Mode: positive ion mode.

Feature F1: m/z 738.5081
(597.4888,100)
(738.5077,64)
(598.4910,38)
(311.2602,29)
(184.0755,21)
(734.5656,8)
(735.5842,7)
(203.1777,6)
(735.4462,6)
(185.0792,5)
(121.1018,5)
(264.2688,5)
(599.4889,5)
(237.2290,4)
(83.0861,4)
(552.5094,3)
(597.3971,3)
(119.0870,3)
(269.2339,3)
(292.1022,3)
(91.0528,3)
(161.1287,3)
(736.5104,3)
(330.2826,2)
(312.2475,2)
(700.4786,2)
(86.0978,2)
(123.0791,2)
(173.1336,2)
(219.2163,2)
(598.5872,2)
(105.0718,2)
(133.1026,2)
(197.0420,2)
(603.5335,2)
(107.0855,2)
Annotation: Ion formula C41H73NO8P+; adduct and structure open. tR 10.0 min.

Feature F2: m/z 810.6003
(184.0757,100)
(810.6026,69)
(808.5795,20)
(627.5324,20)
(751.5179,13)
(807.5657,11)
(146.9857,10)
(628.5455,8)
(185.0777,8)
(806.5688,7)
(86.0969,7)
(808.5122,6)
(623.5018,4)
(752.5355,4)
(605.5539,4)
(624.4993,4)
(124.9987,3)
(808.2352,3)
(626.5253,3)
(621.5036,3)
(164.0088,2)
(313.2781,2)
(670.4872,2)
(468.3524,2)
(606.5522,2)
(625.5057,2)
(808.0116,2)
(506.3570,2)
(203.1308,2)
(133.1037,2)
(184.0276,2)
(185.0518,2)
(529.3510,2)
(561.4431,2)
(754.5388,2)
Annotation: C46H85NO8P+; most likely C46H84NO8P as [M+H]+. No structure assigned. (p = 0.91). tR 10.1 min.
Peak formulas, by exact mass: 86.0969 C5H12N+; 146.9857 C4H4O4P+; 184.0757 C5H15NO4P+; 628.5455 C37H75NO4P+; 810.6026 C46H85NO8P+ precursor

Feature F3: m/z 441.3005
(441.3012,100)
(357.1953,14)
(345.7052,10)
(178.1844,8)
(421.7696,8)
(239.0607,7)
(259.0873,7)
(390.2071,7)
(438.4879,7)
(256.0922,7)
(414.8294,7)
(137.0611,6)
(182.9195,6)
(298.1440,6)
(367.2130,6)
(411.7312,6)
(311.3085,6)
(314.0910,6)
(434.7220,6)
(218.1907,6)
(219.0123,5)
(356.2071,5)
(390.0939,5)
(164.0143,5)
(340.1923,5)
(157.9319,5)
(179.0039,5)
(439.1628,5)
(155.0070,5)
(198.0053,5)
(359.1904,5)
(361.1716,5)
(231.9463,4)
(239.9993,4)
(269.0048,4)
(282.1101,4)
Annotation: Best ion formula, uncertain: C26H42NaO4+. Another ion of the same compound would help confirm this. tR 10.1 min.

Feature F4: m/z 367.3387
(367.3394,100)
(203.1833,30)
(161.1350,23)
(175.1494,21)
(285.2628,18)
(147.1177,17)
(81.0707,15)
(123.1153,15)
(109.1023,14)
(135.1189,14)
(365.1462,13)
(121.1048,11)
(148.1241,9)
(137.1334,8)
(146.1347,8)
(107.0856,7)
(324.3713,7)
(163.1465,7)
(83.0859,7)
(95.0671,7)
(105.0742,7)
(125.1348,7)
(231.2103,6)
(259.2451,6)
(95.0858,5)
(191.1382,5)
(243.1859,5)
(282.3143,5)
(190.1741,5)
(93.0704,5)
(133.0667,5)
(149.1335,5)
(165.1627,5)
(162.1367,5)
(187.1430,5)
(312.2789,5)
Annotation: Best ion formula, uncertain: C27H43+. This scan alone may not settle the call. tR 10.3 min.

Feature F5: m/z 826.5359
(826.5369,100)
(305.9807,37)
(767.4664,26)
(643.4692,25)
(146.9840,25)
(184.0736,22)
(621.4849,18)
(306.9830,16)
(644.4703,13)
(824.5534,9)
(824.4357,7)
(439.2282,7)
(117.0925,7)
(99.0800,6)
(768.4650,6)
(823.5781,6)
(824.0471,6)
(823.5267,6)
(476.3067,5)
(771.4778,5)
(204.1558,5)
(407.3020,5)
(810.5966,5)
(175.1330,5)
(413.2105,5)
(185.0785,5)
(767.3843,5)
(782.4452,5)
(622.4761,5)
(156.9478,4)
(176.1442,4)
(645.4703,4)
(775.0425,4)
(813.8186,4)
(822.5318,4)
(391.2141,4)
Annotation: Mass differences fit C3H9N to 767.4664. By mass alone: 117.0925 C6H13O2+. No formula scored well. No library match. tR 10.3 min.

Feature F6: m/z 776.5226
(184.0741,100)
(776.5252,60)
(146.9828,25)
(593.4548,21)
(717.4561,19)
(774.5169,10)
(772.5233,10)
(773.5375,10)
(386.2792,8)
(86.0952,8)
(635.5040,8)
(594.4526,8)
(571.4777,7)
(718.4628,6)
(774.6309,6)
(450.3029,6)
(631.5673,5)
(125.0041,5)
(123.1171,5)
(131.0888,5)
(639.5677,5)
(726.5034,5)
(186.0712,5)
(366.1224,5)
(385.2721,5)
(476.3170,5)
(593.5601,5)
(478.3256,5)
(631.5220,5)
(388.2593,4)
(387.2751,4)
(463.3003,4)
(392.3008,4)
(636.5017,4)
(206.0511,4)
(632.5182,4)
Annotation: Best ion formula, uncertain: C44H75NO8P+. Likely class: Glycerophospholipids. (p = 0.74). tR 10.4 min.
Peak formulas, by exact mass: 123.1171 C9H15+; 184.0741 C5H15NO4P+; 385.2721 C18H42O6P+; 463.3003 C27H44O4P+; 476.3170 C24H47NO6P+; 571.4777 C37H63O4+; 631.5673 C41H75O4+; 717.4561 C41H66O8P+ loss of C3H9N; 776.5252 C44H75NO8P+ precursor

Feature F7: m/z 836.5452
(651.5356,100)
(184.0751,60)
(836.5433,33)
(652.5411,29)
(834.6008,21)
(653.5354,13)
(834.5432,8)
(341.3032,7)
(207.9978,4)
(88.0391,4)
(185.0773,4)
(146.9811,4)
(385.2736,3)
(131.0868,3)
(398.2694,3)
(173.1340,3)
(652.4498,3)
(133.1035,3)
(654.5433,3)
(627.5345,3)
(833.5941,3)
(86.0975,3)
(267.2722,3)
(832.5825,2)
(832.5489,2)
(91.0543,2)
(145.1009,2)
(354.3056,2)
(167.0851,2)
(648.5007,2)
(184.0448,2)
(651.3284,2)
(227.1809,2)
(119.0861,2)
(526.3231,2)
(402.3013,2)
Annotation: Ion formula C46H79NO10P+; adduct and structure open. tR 10.4 min.

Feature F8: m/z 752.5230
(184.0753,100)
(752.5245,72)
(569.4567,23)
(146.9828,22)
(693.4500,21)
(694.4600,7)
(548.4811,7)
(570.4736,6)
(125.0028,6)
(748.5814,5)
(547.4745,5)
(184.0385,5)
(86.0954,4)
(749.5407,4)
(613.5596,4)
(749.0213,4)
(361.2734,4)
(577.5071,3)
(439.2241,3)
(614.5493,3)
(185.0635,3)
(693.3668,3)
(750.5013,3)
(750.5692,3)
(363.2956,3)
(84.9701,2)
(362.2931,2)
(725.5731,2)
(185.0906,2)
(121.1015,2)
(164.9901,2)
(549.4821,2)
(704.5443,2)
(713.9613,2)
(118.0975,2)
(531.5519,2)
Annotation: Ion formula C40H76NNaO8P+; adduct and structure open. Likely class: Glycerophospholipids. This scan alone may not settle the call. (p = 0.96). tR 10.6 min.
Peak formulas, by exact mass: 146.9828 C2H5NaO4P+; 693.4500 C37H67NaO8P+ loss of C3H9N; 752.5245 C40H76NNaO8P+ precursor

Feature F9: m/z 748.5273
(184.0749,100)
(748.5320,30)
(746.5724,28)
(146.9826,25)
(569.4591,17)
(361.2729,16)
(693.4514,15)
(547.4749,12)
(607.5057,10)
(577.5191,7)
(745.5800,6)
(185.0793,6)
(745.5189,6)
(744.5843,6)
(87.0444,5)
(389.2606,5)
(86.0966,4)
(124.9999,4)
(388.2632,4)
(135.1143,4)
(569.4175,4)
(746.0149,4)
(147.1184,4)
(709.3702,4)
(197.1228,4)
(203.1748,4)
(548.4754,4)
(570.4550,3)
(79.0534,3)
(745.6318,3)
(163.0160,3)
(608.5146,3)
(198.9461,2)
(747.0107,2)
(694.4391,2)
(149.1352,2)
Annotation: Best ion formula, uncertain: C43H75NO7P+. (p = 0.74). tR 10.7 min.
Peak formulas, by exact mass: 86.0966 C5H12N+; 87.0444 C4H7O2+; 124.9999 C2H6O4P+; 184.0749 C5H15NO4P+; 388.2632 C20H39NO4P+; 547.4749 C35H63O4+; 748.5320 C43H75NO7P+ precursor

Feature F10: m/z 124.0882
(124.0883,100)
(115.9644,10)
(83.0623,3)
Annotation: Best ion formula, uncertain: C6H10N3+. This scan alone may not settle the call. tR 10.8 min.

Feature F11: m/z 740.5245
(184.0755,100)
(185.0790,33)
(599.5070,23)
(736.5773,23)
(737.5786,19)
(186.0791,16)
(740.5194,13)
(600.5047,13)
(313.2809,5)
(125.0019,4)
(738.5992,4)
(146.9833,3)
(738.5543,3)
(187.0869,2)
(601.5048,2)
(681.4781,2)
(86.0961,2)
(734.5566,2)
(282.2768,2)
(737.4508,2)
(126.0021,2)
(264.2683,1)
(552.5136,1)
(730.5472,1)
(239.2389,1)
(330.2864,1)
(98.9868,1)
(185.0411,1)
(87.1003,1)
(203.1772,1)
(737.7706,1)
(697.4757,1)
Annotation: Ion formula C41H75NO8P+; adduct and structure open. Likely class: Glycerophospholipids. This scan alone may not settle the call. (p = 0.95). tR 11.0 min.
Peak formulas, by exact mass: 184.0755 C5H15NO4P+; 599.5070 C39H67O4+; 600.5047 C38H66NO4+; 740.5194 C41H75NO8P+ precursor

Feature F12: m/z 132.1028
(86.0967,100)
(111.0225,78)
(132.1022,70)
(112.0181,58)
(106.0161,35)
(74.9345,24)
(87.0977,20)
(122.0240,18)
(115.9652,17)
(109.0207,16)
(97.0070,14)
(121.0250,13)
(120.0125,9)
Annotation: C6H14NO2+; most likely C6H13NO2 as [M+H]+. No structure assigned. Some main peaks are unassigned, so the spectrum may be mixed. tR 11.0 min.

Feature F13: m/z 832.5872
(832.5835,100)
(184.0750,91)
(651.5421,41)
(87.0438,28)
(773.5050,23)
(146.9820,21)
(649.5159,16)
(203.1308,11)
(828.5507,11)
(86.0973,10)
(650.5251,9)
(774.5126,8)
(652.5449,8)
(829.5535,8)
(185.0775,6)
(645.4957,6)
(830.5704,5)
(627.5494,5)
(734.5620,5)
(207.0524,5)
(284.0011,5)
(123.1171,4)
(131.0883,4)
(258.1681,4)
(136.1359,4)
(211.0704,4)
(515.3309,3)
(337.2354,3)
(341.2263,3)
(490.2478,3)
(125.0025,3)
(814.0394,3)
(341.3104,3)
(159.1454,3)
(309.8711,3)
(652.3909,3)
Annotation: By mass alone: 87.0438 C4H7O2+, 86.0973 C5H12N+. No formula scored well. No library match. tR 11.2 min.

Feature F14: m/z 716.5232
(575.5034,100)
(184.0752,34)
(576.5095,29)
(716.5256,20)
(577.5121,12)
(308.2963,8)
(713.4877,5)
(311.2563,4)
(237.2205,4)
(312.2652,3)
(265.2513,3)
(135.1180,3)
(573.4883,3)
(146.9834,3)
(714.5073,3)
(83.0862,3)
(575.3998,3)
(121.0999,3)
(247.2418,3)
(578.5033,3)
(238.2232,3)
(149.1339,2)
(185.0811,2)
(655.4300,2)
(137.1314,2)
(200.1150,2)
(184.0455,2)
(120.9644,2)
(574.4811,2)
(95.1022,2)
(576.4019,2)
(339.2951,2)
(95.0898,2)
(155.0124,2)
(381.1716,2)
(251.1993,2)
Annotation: Ion formula C39H75NO8P+; adduct and structure open. This scan alone may not settle the call. tR 11.2 min.

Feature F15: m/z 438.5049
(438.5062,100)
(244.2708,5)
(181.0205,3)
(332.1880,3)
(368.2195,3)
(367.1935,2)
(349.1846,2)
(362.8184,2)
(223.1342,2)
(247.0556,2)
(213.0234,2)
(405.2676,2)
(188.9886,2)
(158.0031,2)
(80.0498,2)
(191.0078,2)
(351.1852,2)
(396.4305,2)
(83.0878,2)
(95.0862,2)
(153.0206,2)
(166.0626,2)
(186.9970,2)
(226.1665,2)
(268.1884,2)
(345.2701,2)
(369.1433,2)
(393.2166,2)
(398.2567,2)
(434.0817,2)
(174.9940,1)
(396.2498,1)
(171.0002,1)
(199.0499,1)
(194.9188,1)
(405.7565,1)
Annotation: By mass alone: 95.0862 C7H11+, 80.0498 C5H6N+. No formula scored well. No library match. tR 11.3 min.

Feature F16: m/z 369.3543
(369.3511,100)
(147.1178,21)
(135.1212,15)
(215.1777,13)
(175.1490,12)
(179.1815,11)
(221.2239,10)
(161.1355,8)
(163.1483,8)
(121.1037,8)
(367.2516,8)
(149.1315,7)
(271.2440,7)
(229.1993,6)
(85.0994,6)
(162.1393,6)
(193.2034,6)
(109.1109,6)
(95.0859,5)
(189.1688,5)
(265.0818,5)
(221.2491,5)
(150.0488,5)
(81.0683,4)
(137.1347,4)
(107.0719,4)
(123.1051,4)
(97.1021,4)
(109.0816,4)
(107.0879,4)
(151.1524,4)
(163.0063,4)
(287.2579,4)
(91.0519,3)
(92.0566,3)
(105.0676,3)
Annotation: By mass alone: 147.1178 C11H15+, 107.0719 C4H11O3+, 97.1021 C7H13+, 95.0859 C7H11+. No formula scored well. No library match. tR 11.3 min.

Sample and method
Species: Mus musculus
Acquired on: Bruker impact HD (Q-TOF)
Study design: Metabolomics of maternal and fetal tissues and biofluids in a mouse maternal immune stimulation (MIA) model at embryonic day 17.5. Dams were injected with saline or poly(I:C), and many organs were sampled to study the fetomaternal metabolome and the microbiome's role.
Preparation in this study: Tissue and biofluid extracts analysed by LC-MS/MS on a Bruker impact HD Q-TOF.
Material: fetal brain
Treatment: saline (vehicle control)
Time: embryonic day 17.5
Dataset: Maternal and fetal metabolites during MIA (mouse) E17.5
